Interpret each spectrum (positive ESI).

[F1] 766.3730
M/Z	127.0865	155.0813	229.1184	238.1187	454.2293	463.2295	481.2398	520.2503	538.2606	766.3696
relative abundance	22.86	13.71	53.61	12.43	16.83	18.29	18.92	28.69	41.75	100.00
No annotation. tR 2.0 min.

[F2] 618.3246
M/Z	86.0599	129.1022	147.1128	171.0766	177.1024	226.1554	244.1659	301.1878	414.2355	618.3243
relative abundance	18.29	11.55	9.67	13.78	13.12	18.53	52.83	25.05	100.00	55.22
[M+H]+ of C29H43N7O8; probably NCCCCC(NC(=O)C1CCCN1C(=O)CNC(=O)C1CC(O)CN1C(=O)C(Cc1ccccc1)NC(=O)CN)C(=O)O or a near isomer. tR 2.0 min.
Peak formulas, by exact mass: 618.3243 precursor; 414.2355 C18H32N5O6+; 301.1878 C13H25N4O4+; 244.1659 C11H22N3O3+; 226.1554 C11H20N3O2+; 177.1024 C10H13N2O+; 171.0766 C7H11N2O3+; 147.1128 C6H15N2O2+; 129.1022 C6H13N2O+; 86.0599 C4H8NO+
Chance of each structure for C29H43N7O8 [M+H]+: NCCCCC(NC(=O)C1CCCN1C(=O)CNC(=O)C1CC(O)CN1C(=O)C(Cc1ccccc1)NC(=O)CN)C(=O)O, p=75%; something else, p=25%

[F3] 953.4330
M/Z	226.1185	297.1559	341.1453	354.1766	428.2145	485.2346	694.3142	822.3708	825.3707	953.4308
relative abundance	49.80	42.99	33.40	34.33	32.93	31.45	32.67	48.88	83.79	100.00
Tentative composition C38H65N8O20+. Another ion of the same compound would help confirm this. tR 2.0 min.
Peak formulas, by exact mass: 953.4308 precursor; 226.1185 C10H16N3O3+

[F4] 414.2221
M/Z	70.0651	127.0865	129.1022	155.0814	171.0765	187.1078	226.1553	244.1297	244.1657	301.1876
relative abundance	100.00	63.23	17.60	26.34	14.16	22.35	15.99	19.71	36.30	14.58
Low-mass fragments fit 171.0765 C7H11N2O3+, 129.1022 C6H13N2O+, 70.0651 C4H8N+. tR 1.9 min.

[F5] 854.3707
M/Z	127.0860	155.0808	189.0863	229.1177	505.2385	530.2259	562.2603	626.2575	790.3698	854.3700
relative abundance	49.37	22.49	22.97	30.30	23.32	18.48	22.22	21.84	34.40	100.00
Likely formula C36H55N9O13S ([M+H]+, ion C36H56N9O13S+). tR 1.9 min.
Peak formulas, by exact mass: 854.3700 precursor; 229.1177 C10H17N2O4+; 189.0863 C7H13N2O4+

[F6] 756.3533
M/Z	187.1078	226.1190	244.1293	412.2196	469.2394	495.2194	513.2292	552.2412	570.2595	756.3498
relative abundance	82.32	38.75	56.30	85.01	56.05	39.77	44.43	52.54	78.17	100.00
Tentative composition C31H50N9O13+. tR 2.0 min.
Peak formulas, by exact mass: 756.3498 precursor; 244.1293 C10H18N3O4+; 226.1190 C10H16N3O3+; 187.1078 C8H15N2O3+

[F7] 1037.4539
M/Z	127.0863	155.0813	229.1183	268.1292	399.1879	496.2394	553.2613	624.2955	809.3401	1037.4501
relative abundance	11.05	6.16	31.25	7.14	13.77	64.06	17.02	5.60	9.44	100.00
Likely formula C21H34N4O11 ([2M+H]+, ion C42H69N8O22+). Another ion of the same compound would help confirm this. tR 1.9 min.
Peak formulas, by exact mass: 1037.4501 precursor; 268.1292 C12H18N3O4+; 229.1183 C10H17N2O4+

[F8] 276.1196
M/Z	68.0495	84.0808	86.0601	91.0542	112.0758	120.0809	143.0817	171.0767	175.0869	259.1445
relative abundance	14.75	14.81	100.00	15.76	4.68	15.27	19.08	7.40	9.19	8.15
Candidate ion formulas, none certain: C10H18N3O6+, score 0.50; C16H16F2NO+, score 0.14. Top candidate: [M+H]+ of C10H17N3O6. Under C10H18N3O6+: assigned ions: 171.0767 C7H11N2O3+, 143.0817 C6H11N2O2+, 120.0809 C8H10N+, 112.0758 C6H10NO+, 91.0542 C7H7+, 86.0601 C4H8NO+, 84.0808 C5H10N+, 68.0495 C4H6N+. tR 1.9 min.

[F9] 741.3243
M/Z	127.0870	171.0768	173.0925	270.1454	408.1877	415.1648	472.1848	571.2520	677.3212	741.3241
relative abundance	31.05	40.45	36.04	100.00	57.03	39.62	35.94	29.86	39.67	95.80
Tentative composition C31H49N8O11S+. tR 2.0 min.
Peak formulas, by exact mass: 741.3241 precursor; 173.0925 C7H13N2O3+; 171.0768 C7H11N2O3+

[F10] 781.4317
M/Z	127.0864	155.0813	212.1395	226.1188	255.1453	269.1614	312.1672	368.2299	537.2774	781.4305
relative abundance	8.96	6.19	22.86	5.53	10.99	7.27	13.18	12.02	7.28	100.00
Unknown. tR 1.9 min.

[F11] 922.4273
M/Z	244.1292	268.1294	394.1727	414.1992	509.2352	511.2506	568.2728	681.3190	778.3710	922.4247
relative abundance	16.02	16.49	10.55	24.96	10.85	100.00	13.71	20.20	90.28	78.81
Likely formula C39H59N11O15 ([M+H]+, ion C39H60N11O15+). tR 2.0 min.
Peak formulas, by exact mass: 922.4247 precursor; 268.1294 C12H18N3O4+; 244.1292 C10H18N3O4+
Chance of each structure for C39H59N11O15 [M+H]+: CC(NC(=O)C1CCCN1C(=O)CNC(=O)C1CC(O)CN1C(=O)C1CCCN1C(=O)CNC(=O)C1CC(O)CN1C(=O)C1CCCN1C(=O)CNC(=O)C(N)CO)C(=O)NCC(=O)O (in silico), p=10%; something else, p=90%

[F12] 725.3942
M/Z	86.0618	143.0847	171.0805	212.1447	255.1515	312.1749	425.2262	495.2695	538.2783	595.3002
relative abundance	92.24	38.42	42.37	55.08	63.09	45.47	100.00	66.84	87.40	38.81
No confident match or formula. tR 2.0 min.

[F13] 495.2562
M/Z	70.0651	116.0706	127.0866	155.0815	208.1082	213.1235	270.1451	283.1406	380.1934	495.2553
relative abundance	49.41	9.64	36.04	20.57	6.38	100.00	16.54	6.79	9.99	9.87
[M+H]+ of C22H34N6O7; a weak lead is CC(NC(=O)C1CCCN1C(=O)CN)C(=O)NCC(=O)N1CCCC1C(=O)N1CCCC1C(=O)O or something close to it. Likely class: Polypeptides. tR 2.0 min.
Peak formulas, by exact mass: 495.2553 precursor; 380.1934 C17H26N5O5+; 283.1406 C12H19N4O4+; 270.1451 C12H20N3O4+; 213.1235 C10H17N2O3+; 208.1082 C10H14N3O2+; 116.0706 C5H10NO2+; 70.0651 C4H8N+
Chance of each structure for C22H34N6O7 [M+H]+: CC(NC(=O)C1CCCN1C(=O)CN)C(=O)NCC(=O)N1CCCC1C(=O)N1CCCC1C(=O)O, p=67%; something else, p=33%

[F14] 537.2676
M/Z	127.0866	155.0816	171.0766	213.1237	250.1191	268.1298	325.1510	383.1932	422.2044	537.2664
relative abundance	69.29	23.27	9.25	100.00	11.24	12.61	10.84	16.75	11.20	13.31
Likely formula C24H36N6O8 ([M+H]+, ion C24H37N6O8+). Likely class: Carboxylic acids and derivatives. tR 2.0 min.
Peak formulas, by exact mass: 537.2664 precursor; 422.2044 C19H28N5O6+; 383.1932 C17H27N4O6+; 325.1510 C14H21N4O5+; 268.1298 C12H18N3O4+; 250.1191 C12H16N3O3+; 213.1237 C10H17N2O3+; 171.0766 C7H11N2O3+
Chance of each structure for C24H36N6O8 [M+H]+: NCC(=O)N1CCCC1C(=O)N1CC(O)CC1C(=O)NCC(=O)N1CCCC1C(=O)N1CC(O)CC1C=O, p=30%; something else, p=70%

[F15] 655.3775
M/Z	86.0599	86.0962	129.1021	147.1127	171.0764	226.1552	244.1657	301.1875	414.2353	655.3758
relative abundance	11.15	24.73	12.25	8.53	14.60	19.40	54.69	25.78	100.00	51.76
Likely formula C29H50N8O9 ([M+H]+, ion C29H51N8O9+). tR 1.9 min.
Peak formulas, by exact mass: 655.3758 precursor; 414.2353 C18H32N5O6+; 244.1657 C11H22N3O3+; 226.1552 C11H20N3O2+; 171.0764 C7H11N2O3+; 147.1127 C6H15N2O2+; 129.1021 C6H13N2O+; 86.0962 C5H12N+; 86.0599 C4H8NO+

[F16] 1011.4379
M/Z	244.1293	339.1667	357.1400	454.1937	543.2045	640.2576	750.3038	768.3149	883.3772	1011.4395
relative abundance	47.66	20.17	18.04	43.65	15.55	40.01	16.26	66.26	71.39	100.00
No confident match or formula. tR 2.0 min.

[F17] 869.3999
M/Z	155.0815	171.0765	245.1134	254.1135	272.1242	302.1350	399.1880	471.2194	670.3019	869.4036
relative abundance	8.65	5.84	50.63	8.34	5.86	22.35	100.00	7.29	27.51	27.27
Low-mass fragments fit 171.0765 C7H11N2O3+. tR 2.0 min.

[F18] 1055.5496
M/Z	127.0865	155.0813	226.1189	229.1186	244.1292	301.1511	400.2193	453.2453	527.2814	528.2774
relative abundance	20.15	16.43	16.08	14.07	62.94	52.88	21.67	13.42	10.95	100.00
Possibly a dimer of the ion at 528.2774. tR 2.0 min.

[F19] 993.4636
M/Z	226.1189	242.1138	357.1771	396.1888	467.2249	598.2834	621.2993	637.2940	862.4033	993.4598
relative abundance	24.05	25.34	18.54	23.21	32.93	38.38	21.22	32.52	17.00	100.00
No confident match or formula. tR 2.0 min.

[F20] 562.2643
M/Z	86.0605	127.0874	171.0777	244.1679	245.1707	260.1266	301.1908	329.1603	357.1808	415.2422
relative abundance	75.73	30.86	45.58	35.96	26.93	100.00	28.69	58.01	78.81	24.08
Low-mass fragments fit 86.0605 C4H8NO+. tR 2.0 min.

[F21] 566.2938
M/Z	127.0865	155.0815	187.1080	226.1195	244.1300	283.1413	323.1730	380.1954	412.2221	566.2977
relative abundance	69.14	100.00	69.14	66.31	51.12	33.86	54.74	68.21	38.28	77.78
No annotation. tR 2.0 min.

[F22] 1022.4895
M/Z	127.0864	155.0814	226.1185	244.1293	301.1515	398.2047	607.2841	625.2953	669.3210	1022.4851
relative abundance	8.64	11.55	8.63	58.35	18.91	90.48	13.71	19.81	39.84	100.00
No confident match or formula. tR 2.1 min.

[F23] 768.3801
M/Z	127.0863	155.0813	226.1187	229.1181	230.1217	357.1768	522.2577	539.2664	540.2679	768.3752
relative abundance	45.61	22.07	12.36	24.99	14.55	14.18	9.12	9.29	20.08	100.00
No annotation. tR 2.0 min.

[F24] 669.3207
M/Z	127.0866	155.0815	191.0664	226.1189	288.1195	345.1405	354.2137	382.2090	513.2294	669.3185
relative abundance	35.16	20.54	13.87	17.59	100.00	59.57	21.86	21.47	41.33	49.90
Tentative composition C28H45N8O11+. tR 2.0 min.
Peak formulas, by exact mass: 669.3185 precursor; 513.2294 C21H33N6O9+; 226.1189 C10H16N3O3+; 191.0664 C6H11N2O5+

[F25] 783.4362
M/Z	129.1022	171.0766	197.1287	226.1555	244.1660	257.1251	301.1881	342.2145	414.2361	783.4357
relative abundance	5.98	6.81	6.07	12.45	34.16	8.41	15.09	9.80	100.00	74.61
Tentative composition C34H59N10O11+. tR 2.0 min.
Peak formulas, by exact mass: 783.4357 precursor; 244.1660 C11H22N3O3+; 226.1555 C11H20N3O2+; 197.1287 C10H17N2O2+; 171.0766 C7H11N2O3+; 129.1022 C6H13N2O+

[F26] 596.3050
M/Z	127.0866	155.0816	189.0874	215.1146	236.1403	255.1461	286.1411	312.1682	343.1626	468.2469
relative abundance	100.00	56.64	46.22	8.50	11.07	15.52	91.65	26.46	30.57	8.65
Likely formula C26H41N7O9 ([M+H]+, ion C26H42N7O9+). Likely class: Polypeptides. tR 2.0 min.
Peak formulas, by exact mass: 255.1461 C11H19N4O3+; 236.1403 C12H18N3O2+; 215.1146 C8H15N4O3+; 189.0874 C7H13N2O4+
Chance of each structure for C26H41N7O9 [M+H]+: CC(C)C(NC(=O)C1CCCN1C(=O)CN)C(=O)NCC(=O)N1CCCC1C(=O)N1CC(O)CC1C(=O)NCC(=O)O (in silico), p=13%; something else, p=87%

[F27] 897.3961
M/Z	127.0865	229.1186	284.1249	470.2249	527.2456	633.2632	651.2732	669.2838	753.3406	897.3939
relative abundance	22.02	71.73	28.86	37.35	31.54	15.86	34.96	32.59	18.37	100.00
Likely formula C37H56N10O16 ([M+H]+, ion C37H57N10O16+). tR 2.0 min.
Peak formulas, by exact mass: 897.3939 precursor; 229.1186 C10H17N2O4+

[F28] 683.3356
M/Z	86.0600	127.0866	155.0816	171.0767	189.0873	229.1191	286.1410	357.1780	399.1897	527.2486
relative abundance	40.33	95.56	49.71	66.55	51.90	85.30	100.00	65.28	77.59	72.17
Tentative composition C29H47N8O11+. Another ion of the same compound would help confirm this. tR 2.1 min.
Peak formulas, by exact mass: 399.1897 C18H23N8O3+; 189.0873 C7H13N2O4+; 171.0767 C7H11N2O3+; 86.0600 C4H8NO+

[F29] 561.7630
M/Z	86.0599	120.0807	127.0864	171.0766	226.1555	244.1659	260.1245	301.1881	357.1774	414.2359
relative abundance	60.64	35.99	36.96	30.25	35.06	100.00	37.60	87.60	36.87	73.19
Low-mass fragments fit 171.0766 C7H11N2O3+, 120.0807 C8H10N+, 86.0599 C4H8NO+. tR 2.0 min.

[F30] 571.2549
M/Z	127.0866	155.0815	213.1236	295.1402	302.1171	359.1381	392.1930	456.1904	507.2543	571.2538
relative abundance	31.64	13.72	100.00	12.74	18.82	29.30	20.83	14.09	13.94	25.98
Not annotated. tR 1.9 min.

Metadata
Source: Burkholderia
Mass spectrometer: Orbitrap ID-X
Sample metadata: method: Orbitrap ID-X LC-MS/MS; extract: XAD resin; medium: 2S4G
Data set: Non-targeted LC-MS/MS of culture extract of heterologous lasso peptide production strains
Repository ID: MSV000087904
